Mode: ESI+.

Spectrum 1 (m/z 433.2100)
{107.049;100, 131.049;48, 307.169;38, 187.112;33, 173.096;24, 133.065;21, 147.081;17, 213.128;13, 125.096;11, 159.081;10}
No confident formula. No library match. Elutes at 3.2 min.

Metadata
Species: Homo sapiens
Mass spectrometer: Q Exactive
Preparation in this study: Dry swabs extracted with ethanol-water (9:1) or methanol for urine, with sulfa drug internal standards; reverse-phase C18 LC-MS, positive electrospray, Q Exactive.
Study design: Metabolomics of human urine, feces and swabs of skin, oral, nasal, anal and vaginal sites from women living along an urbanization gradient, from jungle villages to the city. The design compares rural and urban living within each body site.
Sample metadata: material: anal region; method: C18 positive ESI, Q Exactive; clinical group: healthy; extract: ethanol-water (9:1)
Dataset: Amerindians UrbanizationGradient
